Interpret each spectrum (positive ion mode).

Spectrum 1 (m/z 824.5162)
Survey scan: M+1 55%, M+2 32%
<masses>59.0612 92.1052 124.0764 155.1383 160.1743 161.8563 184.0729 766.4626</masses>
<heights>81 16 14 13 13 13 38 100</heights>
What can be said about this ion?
Formula: undetermined. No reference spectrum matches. Elutes at 2.5 min. Energy setting: 30.

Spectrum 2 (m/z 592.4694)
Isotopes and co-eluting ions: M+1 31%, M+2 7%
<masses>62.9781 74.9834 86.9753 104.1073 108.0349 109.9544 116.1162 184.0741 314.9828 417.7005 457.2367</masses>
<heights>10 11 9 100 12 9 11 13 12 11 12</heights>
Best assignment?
Fragments: 184.0741 C5H15NO4P+, 104.1073 C5H14NO+. Probably LPC O-24:1, C32H66NO6P, as [M+H]+. Estimated probability 0.82. Elutes at 2.6 min. Energy setting: 30.

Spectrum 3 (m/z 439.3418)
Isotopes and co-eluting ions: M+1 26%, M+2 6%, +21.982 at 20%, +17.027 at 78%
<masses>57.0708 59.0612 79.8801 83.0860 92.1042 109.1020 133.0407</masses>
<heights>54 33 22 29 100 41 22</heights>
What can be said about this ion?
Formula: undetermined. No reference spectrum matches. Elutes at 2.4 min. Energy setting: 30.

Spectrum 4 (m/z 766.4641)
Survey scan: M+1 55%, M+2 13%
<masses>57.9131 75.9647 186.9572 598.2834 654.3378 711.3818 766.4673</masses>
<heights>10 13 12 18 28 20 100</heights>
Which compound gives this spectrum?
Tentative composition C44H60N7O5+. Elutes at 2.5 min. Energy setting: 30.

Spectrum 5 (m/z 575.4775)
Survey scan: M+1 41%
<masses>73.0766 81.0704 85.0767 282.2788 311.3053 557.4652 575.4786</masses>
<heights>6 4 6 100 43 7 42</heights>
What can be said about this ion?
Formula: undetermined. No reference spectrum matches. Elutes at 2.7 min. Energy setting: 30.

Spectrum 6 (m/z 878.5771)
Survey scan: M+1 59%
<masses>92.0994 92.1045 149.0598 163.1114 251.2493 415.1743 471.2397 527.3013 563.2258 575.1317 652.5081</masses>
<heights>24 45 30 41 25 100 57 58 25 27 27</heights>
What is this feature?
Tentative composition C52H80NO10+. A better scan would help confirm this. Elutes at 2.4 min. Energy setting: 30.

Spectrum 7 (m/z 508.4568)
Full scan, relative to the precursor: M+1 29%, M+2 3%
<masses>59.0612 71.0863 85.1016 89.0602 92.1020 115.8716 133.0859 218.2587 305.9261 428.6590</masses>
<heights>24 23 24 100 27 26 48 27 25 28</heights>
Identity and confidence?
Peaks explained: 85.1016 C6H13+, 71.0863 C5H11+. Tentative composition C28H62NO6+. Estimated probability 0.63. Elutes at 2.5 min. Energy setting: 30.
Structure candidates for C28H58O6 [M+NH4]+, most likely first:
2-[2-[2-[2-(2-octadecoxyethoxy)ethoxy]ethoxy]ethoxy]ethanol, CCCCCCCCCCCCCCCCCCOCCOCCOCCOCCOCCO: 20%
none of these: 80%

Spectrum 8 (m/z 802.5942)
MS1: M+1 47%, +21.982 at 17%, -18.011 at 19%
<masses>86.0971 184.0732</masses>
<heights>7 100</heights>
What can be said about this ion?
Main product ions: 184.0732 C5H15NO4P+, 86.0971 C5H12N+. Probably PC 36:2;O, C44H84NO9P, as [M+H]+. Estimated probability 0.86. Elutes at 2.6 min. Energy setting: 30.

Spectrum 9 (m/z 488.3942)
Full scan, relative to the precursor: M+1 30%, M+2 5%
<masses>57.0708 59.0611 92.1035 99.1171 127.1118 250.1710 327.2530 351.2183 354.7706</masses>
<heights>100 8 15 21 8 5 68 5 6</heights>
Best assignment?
Fragment formulas: 327.2530 C19H35O4+, 127.1118 C8H15O+, 99.1171 C7H15+, 57.0708 C4H9+. Tentative composition C27H54NO6+. Elutes at 2.6 min. Energy setting: 30.

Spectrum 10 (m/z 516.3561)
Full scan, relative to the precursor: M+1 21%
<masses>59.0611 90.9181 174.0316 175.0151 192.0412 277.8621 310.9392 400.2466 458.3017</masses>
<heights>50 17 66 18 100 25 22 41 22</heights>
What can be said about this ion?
Candidate ion formulas, none certain: C26H51N3O5P+ 0.13. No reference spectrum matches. Elutes at 2.4 min. Energy setting: 30.

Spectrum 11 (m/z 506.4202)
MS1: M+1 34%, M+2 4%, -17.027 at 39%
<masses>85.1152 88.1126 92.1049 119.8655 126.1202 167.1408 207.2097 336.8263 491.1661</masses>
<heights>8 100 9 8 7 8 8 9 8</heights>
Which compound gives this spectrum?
Tentative composition C31H56NO4+. Estimated probability 0.51. Elutes at 2.6 min. Energy setting: 30.

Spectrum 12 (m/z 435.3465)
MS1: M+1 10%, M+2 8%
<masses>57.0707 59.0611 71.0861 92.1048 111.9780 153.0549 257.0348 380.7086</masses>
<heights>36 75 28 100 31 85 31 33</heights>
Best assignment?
Tentative composition C27H47O4+. A better scan would help confirm this. Much of the strong signal is not assigned to this ion. Elutes at 2.5 min. Energy setting: 30.

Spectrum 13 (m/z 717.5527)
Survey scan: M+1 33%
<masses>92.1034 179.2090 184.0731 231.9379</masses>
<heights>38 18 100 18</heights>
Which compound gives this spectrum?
C39H78N2O7P+; most likely C39H77N2O7P as [M+H]+. No structure assigned. Estimated probability 0.81. Elutes at 2.7 min. Energy setting: 30.

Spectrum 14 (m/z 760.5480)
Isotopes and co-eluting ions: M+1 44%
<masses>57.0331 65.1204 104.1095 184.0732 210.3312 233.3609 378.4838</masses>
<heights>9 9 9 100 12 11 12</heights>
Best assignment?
Peaks explained: 184.0732 C5H15NO4P+, 57.0331 C3H5O+. Tentative composition C41H79NO9P+. Elutes at 2.3 min. Energy setting: 30.

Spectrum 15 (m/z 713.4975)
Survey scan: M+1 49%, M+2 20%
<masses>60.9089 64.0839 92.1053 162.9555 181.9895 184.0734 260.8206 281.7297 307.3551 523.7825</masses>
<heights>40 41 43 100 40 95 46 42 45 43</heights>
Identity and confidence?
Tentative composition C37H75KN2O6P+. This ion alone may not settle the call. Much of the strong signal is not assigned to this ion. Elutes at 2.7 min. Energy setting: 30.

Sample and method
Organism: Homo sapiens
MS platform: Thermo Q Exactive Orbitrap
Sample: material: cultured CD34+-derived reticulocytes; extract: MeOH:MeCN:H2O (5:3:2); method: lipidomics, positive mode
Study: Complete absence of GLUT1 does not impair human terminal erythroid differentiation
